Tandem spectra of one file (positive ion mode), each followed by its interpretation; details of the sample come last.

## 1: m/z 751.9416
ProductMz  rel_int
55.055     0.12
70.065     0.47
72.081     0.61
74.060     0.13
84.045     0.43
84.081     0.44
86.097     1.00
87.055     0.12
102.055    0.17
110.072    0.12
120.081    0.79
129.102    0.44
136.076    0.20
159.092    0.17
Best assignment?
Low-mass fragments fit 159.092 C10H11N2+, 136.076 C8H10NO+, 129.102 C6H13N2O+, 120.081 C8H10N+, 110.072 C5H8N3+, 102.055 C4H8NO2+, 87.055 C3H7N2O+, 86.097 C5H12N+, 84.081 C5H10N+, 84.045 C4H6NO+, 74.060 C3H8NO+, 72.081 C4H10N+, 70.065 C4H8N+, 55.055 C4H7+. Often a marker: 159.092 (tryptophan immonium), 136.076 (tyrosine immonium), 120.081 (phenylalanine immonium); isomers are possible. RT 5.3 min.

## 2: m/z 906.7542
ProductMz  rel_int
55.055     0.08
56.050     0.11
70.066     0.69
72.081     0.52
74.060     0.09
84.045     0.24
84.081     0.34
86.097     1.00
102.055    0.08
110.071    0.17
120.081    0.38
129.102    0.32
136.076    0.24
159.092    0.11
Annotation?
Low-mass fragments fit 159.092 C10H11N2+, 136.076 C8H10NO+, 129.102 C6H13N2O+, 120.081 C8H10N+, 110.071 C5H8N3+, 102.055 C4H8NO2+, 86.097 C5H12N+, 84.081 C5H10N+, 84.045 C4H6NO+, 74.060 C3H8NO+, 72.081 C4H10N+, 70.066 C4H8N+, 56.050 C3H6N+, 55.055 C4H7+. Often a marker: 136.076 (tyrosine immonium), 120.081 (phenylalanine immonium), 110.071 (histidine immonium); isomers are possible. RT 5.3 min.

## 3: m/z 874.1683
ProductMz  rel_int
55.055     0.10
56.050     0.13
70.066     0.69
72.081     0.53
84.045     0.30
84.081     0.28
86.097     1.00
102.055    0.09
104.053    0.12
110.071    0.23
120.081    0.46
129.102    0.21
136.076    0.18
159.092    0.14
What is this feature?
Low-mass fragments fit 159.092 C10H11N2+, 136.076 C8H10NO+, 129.102 C6H13N2O+, 120.081 C8H10N+, 110.071 C5H8N3+, 102.055 C4H8NO2+, 86.097 C5H12N+, 84.081 C5H10N+, 84.045 C4H6NO+, 72.081 C4H10N+, 70.066 C4H8N+, 56.050 C3H6N+, 55.055 C4H7+. Often a marker: 136.076 (tyrosine immonium), 120.081 (phenylalanine immonium), 110.071 (histidine immonium); isomers are possible. RT 5.6 min.

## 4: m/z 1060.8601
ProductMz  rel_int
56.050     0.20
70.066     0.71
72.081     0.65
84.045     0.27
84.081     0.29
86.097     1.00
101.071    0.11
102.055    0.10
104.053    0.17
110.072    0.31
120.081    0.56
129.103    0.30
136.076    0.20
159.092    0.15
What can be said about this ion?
Low-mass fragments fit 159.092 C10H11N2+, 136.076 C8H10NO+, 129.103 C6H13N2O+, 120.081 C8H10N+, 110.072 C5H8N3+, 102.055 C4H8NO2+, 101.071 C4H9N2O+, 86.097 C5H12N+, 84.081 C5H10N+, 84.045 C4H6NO+, 72.081 C4H10N+, 70.066 C4H8N+, 56.050 C3H6N+. Often a marker: 136.076 (tyrosine immonium), 120.081 (phenylalanine immonium), 110.072 (histidine immonium); isomers are possible. RT 5.6 min.

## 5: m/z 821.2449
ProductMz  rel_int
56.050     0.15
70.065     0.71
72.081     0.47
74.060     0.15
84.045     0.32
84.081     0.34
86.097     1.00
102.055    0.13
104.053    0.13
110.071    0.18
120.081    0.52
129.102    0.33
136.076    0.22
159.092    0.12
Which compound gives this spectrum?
Low-mass fragments fit 159.092 C10H11N2+, 136.076 C8H10NO+, 129.102 C6H13N2O+, 120.081 C8H10N+, 110.071 C5H8N3+, 102.055 C4H8NO2+, 86.097 C5H12N+, 84.081 C5H10N+, 84.045 C4H6NO+, 74.060 C3H8NO+, 72.081 C4H10N+, 70.065 C4H8N+, 56.050 C3H6N+. Often a marker: 136.076 (tyrosine immonium), 120.081 (phenylalanine immonium), 110.071 (histidine immonium); isomers are possible. RT 5.6 min.

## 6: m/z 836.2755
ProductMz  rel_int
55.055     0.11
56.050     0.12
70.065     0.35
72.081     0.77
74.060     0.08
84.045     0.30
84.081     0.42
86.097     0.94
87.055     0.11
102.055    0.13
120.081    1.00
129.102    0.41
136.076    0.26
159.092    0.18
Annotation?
Low-mass fragments fit 159.092 C10H11N2+, 136.076 C8H10NO+, 129.102 C6H13N2O+, 120.081 C8H10N+, 102.055 C4H8NO2+, 87.055 C3H7N2O+, 86.097 C5H12N+, 84.081 C5H10N+, 84.045 C4H6NO+, 74.060 C3H8NO+, 72.081 C4H10N+, 70.065 C4H8N+, 56.050 C3H6N+, 55.055 C4H7+. Often a marker: 159.092 (tryptophan immonium), 136.076 (tyrosine immonium), 120.081 (phenylalanine immonium); isomers are possible. RT 5.9 min.

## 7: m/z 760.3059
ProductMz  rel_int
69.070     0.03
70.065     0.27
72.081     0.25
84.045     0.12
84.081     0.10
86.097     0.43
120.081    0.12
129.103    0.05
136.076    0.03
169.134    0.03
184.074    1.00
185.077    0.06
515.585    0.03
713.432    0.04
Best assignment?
Low-mass fragments fit 120.081 C8H10N+, 86.097 C5H12N+, 84.081 C5H10N+, 84.045 C4H6NO+, 72.081 C4H10N+, 70.065 C4H8N+. Often a marker: 70.065 (proline immonium); isomers are possible. RT 6.1 min.

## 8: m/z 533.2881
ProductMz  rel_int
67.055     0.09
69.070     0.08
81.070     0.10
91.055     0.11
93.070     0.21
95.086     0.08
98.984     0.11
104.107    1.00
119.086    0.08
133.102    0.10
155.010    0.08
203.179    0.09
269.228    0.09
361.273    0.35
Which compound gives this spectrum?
Low-mass fragments fit 133.102 C10H13+, 119.086 C9H11+, 104.107 C5H14NO+, 95.086 C7H11+, 93.070 C7H9+, 91.055 C7H7+, 81.070 C6H9+, 69.070 C5H9+, 67.055 C5H7+. Often a marker: 104.107 (choline); isomers are possible. RT 6.3 min.

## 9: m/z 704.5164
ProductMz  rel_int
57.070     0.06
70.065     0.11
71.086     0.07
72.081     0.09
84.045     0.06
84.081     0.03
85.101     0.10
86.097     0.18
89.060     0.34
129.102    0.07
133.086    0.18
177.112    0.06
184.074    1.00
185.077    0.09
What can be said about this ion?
Low-mass fragments fit 133.086 C6H13O3+, 129.102 C6H13N2O+, 89.060 C4H9O2+, 86.097 C5H12N+, 85.101 C6H13+, 84.045 C4H6NO+, 72.081 C4H10N+, 71.086 C5H11+, 70.065 C4H8N+, 57.070 C4H9+. Often a marker: 133.086 (polyethylene glycol unit), 89.060 (polyethylene glycol unit); isomers are possible. RT 6.3 min.

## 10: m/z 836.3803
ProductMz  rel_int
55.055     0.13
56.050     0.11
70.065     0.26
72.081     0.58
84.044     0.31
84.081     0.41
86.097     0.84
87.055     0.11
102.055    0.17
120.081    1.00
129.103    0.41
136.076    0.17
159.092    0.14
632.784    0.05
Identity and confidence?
Low-mass fragments fit 159.092 C10H11N2+, 136.076 C8H10NO+, 129.103 C6H13N2O+, 120.081 C8H10N+, 102.055 C4H8NO2+, 87.055 C3H7N2O+, 86.097 C5H12N+, 84.081 C5H10N+, 84.044 C4H6NO+, 72.081 C4H10N+, 70.065 C4H8N+, 56.050 C3H6N+, 55.055 C4H7+. Often a marker: 136.076 (tyrosine immonium), 120.081 (phenylalanine immonium), 86.097 (leucine or isoleucine immonium); isomers are possible. RT 6.5 min.

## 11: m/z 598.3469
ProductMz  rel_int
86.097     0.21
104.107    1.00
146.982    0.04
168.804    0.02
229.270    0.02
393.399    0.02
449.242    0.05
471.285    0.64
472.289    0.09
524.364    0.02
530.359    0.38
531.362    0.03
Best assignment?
Low-mass fragments fit 104.107 C5H14NO+, 86.097 C5H12N+. Often a marker: 104.107 (choline), 86.097 (leucine or isoleucine immonium); isomers are possible. RT 6.6 min.

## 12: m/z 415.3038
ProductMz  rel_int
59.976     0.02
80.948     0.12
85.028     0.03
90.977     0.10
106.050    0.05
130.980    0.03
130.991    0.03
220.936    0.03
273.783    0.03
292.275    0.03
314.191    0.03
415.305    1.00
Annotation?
Ion formula C21H44NaO6+; adduct and structure open. Another ion of the same compound would help confirm this. RT 6.8 min.

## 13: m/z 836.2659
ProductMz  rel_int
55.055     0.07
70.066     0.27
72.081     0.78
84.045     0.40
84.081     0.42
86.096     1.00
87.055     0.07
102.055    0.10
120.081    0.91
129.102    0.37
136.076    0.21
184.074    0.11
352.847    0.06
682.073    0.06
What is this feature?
Low-mass fragments fit 136.076 C8H10NO+, 129.102 C6H13N2O+, 120.081 C8H10N+, 102.055 C4H8NO2+, 87.055 C3H7N2O+, 86.096 C5H12N+, 84.081 C5H10N+, 84.045 C4H6NO+, 72.081 C4H10N+, 70.066 C4H8N+, 55.055 C4H7+. Often a marker: 136.076 (tyrosine immonium), 120.081 (phenylalanine immonium), 84.081 (lysine or pipecolate immonium); isomers are possible. RT 6.9 min.

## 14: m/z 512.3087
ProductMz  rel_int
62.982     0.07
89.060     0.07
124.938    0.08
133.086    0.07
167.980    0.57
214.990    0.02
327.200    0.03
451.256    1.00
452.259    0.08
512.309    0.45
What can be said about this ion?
Low-mass fragments fit 133.086 C6H13O3+, 89.060 C4H9O2+. RT 7.0 min.

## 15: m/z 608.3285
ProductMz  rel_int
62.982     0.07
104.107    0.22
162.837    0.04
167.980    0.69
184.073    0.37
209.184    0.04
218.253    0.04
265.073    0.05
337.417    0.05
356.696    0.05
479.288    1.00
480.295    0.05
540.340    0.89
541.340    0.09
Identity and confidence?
Precursor loses C5H7NO3 to 479.288. Low-mass fragments fit 104.107 C5H14NO+. Often a marker: 104.107 (choline); isomers are possible. RT 7.7 min.

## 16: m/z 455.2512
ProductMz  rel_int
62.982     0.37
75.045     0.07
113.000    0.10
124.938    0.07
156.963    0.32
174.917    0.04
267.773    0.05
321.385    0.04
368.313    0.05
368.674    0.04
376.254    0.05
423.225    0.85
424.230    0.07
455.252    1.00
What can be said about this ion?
Precursor loses CH4O to 423.225. Low-mass fragments fit 75.045 C3H7O2+. RT 7.7 min.

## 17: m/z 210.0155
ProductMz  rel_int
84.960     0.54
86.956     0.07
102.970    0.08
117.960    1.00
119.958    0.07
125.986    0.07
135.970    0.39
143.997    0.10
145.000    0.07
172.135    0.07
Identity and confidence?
Reads as inorganic or metal-containing ion. RT 7.8 min.
